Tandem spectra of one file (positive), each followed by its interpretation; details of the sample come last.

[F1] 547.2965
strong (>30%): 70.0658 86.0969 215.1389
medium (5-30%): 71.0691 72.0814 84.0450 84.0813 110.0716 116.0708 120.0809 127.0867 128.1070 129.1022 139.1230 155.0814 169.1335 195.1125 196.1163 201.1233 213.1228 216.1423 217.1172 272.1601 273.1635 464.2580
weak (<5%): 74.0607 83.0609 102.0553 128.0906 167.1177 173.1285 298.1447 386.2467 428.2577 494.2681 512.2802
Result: Fragments with one fitting formula: 169.1335 C9H17N2O+, 155.0814 C7H11N2O2+, 139.1230 C8H15N2+, 129.1022 C6H13N2O+, 128.1070 C7H14NO+, 127.0867 C6H11N2O+, 120.0809 C8H10N+, 116.0708 C5H10NO2+, 110.0716 C5H8N3+, 86.0969 C5H12N+, 84.0813 C5H10N+, 84.0450 C4H6NO+. Retention 8.1 min.

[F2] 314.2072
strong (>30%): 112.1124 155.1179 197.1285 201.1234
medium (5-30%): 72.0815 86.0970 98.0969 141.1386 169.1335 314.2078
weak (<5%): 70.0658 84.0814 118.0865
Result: C15H28N3O4+; most likely C15H27N3O4 as [M+H]+. No structure assigned. Retention 7.9 min.
Annotated peaks: 72.0815 C4H10N+ | 86.0970 C5H12N+ | 98.0969 C6H12N+ | 112.1124 C7H14N+ | 141.1386 C8H17N2+ | 155.1179 C8H15N2O+ | 169.1335 C9H17N2O+ | 197.1285 C10H17N2O2+ | 201.1234 C9H17N2O3+ | 314.2078 precursor

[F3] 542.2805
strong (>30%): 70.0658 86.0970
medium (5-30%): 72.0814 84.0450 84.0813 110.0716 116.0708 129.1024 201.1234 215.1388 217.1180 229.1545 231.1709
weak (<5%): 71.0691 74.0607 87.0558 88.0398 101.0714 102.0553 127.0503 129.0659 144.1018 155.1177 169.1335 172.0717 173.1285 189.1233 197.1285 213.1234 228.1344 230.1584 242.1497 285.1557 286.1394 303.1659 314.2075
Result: Fragments with one fitting formula: 129.1024 C6H13N2O+, 116.0708 C5H10NO2+, 110.0716 C5H8N3+, 86.0970 C5H12N+, 84.0813 C5H10N+, 84.0450 C4H6NO+. Retention 7.9 min.

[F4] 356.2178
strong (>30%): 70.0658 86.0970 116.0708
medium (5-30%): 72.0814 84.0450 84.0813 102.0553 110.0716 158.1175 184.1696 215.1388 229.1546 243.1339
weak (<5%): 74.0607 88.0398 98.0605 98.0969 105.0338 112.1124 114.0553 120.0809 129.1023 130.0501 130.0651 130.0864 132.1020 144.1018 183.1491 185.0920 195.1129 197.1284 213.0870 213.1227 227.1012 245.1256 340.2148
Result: C17H30N3O5+; most likely C17H29N3O5 as [M+H]+. No structure assigned. Retention 8.0 min.
Annotated peaks: 70.0658 C4H8N+ | 72.0814 C4H10N+ | 84.0450 C4H6NO+ | 84.0813 C5H10N+ | 86.0970 C5H12N+ | 102.0553 C4H8NO2+ | 110.0716 C5H8N3+ | 112.1124 C7H14N+ | 114.0553 C5H8NO2+ | 116.0708 C5H10NO2+ | 120.0809 C8H10N+ | 129.1023 C6H13N2O+ | 158.1175 C8H16NO2+ | 184.1696 C11H22NO+ | 185.0920 C8H13N2O3+ | 195.1129 C10H15N2O2+ | 215.1388 C10H19N2O3+ | 229.1546 C11H21N2O3+ | 243.1339 C11H19N2O4+

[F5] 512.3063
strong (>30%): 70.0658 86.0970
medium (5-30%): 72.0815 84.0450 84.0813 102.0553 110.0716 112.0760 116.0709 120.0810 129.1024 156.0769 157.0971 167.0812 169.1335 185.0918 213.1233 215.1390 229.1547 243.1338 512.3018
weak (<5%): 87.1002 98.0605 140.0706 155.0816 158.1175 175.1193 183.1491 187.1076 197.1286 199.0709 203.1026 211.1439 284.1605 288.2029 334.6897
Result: Fragments with one fitting formula: 169.1335 C9H17N2O+, 157.0971 C7H13N2O2+, 156.0769 C6H10N3O2+, 129.1024 C6H13N2O+, 120.0810 C8H10N+, 116.0709 C5H10NO2+, 112.0760 C6H10NO+, 110.0716 C5H8N3+, 102.0553 C4H8NO2+, 86.0970 C5H12N+, 84.0813 C5H10N+, 84.0450 C4H6NO+. Retention 8.0 min.

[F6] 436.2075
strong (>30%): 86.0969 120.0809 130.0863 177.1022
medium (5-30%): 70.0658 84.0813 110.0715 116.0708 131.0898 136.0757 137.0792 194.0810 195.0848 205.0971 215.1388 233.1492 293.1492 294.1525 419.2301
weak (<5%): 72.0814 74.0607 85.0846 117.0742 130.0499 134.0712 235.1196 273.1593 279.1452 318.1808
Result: Ion formula probably C21H30N3O7+. Retention 8.1 min.
Annotated peaks: 70.0658 C4H8N+ | 72.0814 C4H10N+ | 84.0813 C5H10N+ | 86.0969 C5H12N+ | 110.0715 C5H8N3+ | 116.0708 C5H10NO2+ | 120.0809 C8H10N+ | 130.0863 C6H12NO2+ | 136.0757 C8H10NO+ | 177.1022 C10H13N2O+ | 194.0810 C10H12NO3+ | 205.0971 C11H13N2O2+ | 215.1388 C10H19N2O3+ | 233.1492 C10H21N2O4+ | 293.1492 C15H21N2O4+

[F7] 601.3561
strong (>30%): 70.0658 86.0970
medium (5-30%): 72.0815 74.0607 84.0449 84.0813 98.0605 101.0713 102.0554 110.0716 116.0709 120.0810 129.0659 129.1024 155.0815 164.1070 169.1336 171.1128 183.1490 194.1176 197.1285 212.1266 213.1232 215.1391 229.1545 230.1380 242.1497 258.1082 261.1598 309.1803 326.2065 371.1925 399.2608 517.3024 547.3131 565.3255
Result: Fragments with one fitting formula: 171.1128 C8H15N2O2+, 169.1336 C9H17N2O+, 164.1070 C10H14NO+, 155.0815 C7H11N2O2+, 129.1024 C6H13N2O+, 129.0659 C5H9N2O2+, 120.0810 C8H10N+, 116.0709 C5H10NO2+, 110.0716 C5H8N3+, 102.0554 C4H8NO2+, 101.0713 C4H9N2O+, 98.0605 C5H8NO+, 86.0970 C5H12N+, 84.0813 C5H10N+, 84.0449 C4H6NO+. Retention 8.1 min.

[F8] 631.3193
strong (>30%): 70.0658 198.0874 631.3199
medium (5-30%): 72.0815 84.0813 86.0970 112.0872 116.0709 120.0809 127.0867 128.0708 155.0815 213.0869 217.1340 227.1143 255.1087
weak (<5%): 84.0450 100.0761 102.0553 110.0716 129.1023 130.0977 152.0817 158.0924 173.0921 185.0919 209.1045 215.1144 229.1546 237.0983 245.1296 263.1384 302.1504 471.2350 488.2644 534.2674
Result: Fragments with one fitting formula: 155.0815 C7H11N2O2+, 128.0708 C6H10NO2+, 127.0867 C6H11N2O+, 120.0809 C8H10N+, 116.0709 C5H10NO2+, 112.0872 C5H10N3+, 86.0970 C5H12N+, 84.0813 C5H10N+. Retention 7.9 min.

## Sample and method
Organism listed for the study: Streptomyces
MS platform: Q Exactive
Medium: SY
Genotype: wild type
Extract: methanol
Dataset: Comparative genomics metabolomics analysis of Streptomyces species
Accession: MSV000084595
